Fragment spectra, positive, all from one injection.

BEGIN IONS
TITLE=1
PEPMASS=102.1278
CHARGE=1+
41.038 43 C3H5+ (loss of C3H11N)
44.021 41
44.050 51 C2H6N+ (loss of C4H10)
46.029 41
46.065 530 C2H8N+ (loss of C4H8)
58.065 999 C3H8N+ (loss of C3H8)
72.081 210 C4H10N+ (loss of C2H6)
73.933 57
74.097 525 C4H12N+ (loss of C2H4)
102.128 532 precursor
END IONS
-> [M+H]+ of C6H15N, probably Triethylamine, CCN(CC)CC. Confidence 0.80.
Possible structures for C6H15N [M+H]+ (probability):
- Triethylamine, CCN(CC)CC 80%
- not listed 20%

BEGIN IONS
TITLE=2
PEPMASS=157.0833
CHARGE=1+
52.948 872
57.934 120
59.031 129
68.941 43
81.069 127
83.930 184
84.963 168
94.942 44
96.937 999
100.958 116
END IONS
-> Likely inorganic or metal-containing ion. Confidence 0.80.

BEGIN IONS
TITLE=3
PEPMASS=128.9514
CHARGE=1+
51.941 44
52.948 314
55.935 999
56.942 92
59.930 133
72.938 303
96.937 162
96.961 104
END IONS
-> Likely inorganic or metal-containing ion. Confidence 0.80.

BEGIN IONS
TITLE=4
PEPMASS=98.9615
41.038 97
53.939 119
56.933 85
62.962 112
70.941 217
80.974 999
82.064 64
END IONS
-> Likely inorganic or metal-containing ion. Confidence 0.80.

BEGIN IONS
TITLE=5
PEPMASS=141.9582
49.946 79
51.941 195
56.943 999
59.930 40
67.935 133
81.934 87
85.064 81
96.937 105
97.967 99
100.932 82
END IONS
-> Likely inorganic or metal-containing ion. Confidence 0.80.

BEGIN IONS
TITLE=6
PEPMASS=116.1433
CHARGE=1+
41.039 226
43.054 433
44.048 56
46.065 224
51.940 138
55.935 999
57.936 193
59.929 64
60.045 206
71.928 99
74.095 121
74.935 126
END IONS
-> Ion C7H18N+, likely [M+H]+ of C7H17N; structure open. Much of the strong signal is not assigned to this ion.

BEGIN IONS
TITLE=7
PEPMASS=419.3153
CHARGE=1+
43.054 124 C3H7+
57.069 634 C4H9+
58.037 49
71.085 999 C5H11+
85.100 388 C6H13+
148.992 164
149.022 890
280.816 50
283.907 62
311.792 88
337.205 41
354.815 62
368.804 47
369.796 117
END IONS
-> Best ion formula, uncertain: C26H43O4+. This spectrum alone may not be enough to confirm it. Confidence 0.73.

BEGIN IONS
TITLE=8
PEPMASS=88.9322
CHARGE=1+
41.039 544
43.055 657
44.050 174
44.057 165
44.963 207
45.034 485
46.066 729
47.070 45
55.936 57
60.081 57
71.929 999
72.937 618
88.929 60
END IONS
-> Probably not a sample metabolite as such: iron adduct ion, FeHO2+. Confidence 0.97.

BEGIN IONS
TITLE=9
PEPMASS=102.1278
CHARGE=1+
41.039 46 C3H5+ (loss of C3H11N)
44.050 153 C2H6N+ (loss of C4H10)
46.029 102
46.065 465 C2H8N+ (loss of C4H8)
57.070 124 C4H9+ (loss of C2H7N)
58.065 999 C3H8N+ (loss of C3H8)
72.081 231 C4H10N+ (loss of C2H6)
73.931 42
74.096 552 C4H12N+ (loss of C2H4)
102.127 576 precursor
END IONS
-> [M+H]+ of C6H15N, probably Triethylamine, CCN(CC)CC. Likely class: Organonitrogen compounds. Confidence 0.80.
Possible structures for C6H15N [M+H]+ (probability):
- Triethylamine, CCN(CC)CC 80%
- not listed 20%

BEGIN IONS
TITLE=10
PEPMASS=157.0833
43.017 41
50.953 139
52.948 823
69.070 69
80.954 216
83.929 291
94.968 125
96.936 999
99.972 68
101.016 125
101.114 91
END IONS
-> Likely inorganic or metal-containing ion. Confidence 0.80.

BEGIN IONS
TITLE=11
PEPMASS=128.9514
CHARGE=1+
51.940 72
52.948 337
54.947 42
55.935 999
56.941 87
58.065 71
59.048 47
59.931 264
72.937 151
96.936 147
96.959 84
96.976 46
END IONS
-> Likely inorganic or metal-containing ion. Confidence 0.80.

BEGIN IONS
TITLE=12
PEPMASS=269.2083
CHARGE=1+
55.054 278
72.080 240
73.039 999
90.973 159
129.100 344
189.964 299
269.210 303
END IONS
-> By mass alone: 55.054 C4H7+. No confident formula. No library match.

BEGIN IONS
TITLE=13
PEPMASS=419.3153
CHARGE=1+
57.069 452 C4H9+
71.086 999 C5H11+
85.101 290 C6H13+
90.977 41
127.147 71 C9H19+
149.022 379
150.026 117
282.898 51
312.794 44
END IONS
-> Best ion formula, uncertain: C26H43O4+. This spectrum alone may not be enough to confirm it. Confidence 0.76.

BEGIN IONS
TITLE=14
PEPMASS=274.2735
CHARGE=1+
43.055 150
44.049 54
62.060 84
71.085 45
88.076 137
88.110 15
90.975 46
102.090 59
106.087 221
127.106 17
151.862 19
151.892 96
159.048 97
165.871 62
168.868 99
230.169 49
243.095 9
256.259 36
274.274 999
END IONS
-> Composition C16H36NO2+; not identified further.

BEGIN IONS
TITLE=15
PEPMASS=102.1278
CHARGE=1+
41.038 92 C3H5+ (loss of C3H11N)
44.050 125 C2H6N+ (loss of C4H10)
46.029 48
46.065 409 C2H8N+ (loss of C4H8)
57.070 126 C4H9+ (loss of C2H7N)
58.065 999 C3H8N+ (loss of C3H8)
72.080 156 C4H10N+ (loss of C2H6)
74.096 429 C4H12N+ (loss of C2H4)
102.127 626 precursor
END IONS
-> [M+H]+ of C6H15N, probably Triethylamine, CCN(CC)CC. Confidence 0.80.
Possible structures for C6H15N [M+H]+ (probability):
- Triethylamine, CCN(CC)CC 80%
- not listed 20%

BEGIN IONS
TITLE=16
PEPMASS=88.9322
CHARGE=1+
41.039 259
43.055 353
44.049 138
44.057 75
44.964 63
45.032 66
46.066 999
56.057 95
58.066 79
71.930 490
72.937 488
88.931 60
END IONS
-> Probably not a sample metabolite as such: iron adduct ion, FeHO2+. Confidence 0.97.

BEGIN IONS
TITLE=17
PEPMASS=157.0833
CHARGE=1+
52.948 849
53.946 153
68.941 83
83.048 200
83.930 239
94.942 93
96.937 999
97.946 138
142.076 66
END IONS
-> Likely inorganic or metal-containing ion. Confidence 0.80.

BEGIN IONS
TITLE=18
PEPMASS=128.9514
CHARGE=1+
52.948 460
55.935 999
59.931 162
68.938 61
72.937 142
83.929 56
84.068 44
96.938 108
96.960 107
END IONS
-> Likely inorganic or metal-containing ion. Confidence 0.80.

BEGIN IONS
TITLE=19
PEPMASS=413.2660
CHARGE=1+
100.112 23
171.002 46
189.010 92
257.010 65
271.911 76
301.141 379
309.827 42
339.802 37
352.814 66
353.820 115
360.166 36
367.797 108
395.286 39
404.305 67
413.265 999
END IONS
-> Tentatively Diisooctyl phthalate, CC(C)CCCCCOC(=O)c1ccccc1C(=O)OCCCCCC(C)C or a related isomer (C24H38O4, [M+Na]+).

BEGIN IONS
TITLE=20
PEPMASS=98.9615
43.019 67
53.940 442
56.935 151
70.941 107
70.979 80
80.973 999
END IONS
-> Likely inorganic or metal-containing ion. Confidence 0.80.

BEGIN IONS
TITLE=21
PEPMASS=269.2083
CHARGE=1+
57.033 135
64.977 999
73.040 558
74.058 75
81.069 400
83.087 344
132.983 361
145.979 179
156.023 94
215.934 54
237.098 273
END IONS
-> By mass alone: 57.033 C3H5O+. No confident formula. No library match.

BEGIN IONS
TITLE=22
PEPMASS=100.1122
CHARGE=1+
41.038 65 C3H5+ (loss of C3H9N)
43.054 61 C3H7+ (loss of C3H7N)
44.050 740 C2H6N+ (loss of C4H8)
55.054 662 C4H7+ (loss of C2H7N)
58.029 999
70.065 126 C4H8N+ (loss of C2H6)
71.929 226
71.954 50
72.081 200 C4H10N+ (loss of C2H4)
72.937 149
100.112 300 precursor
END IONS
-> Best ion formula, uncertain: C6H14N+. This spectrum alone may not be enough to confirm it. Confidence 0.84.
Possible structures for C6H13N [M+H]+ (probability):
- CC1CCCCN1 9%
- Cyclohexylamine, NC1CCCCC1 5%
- not listed 86%

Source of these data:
Source: Homo sapiens
Mass spectrometer: 6545 Q-TOF LC/MS
Data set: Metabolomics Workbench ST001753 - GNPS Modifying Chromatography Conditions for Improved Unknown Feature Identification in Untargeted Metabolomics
Keywords: GNPS
MassIVE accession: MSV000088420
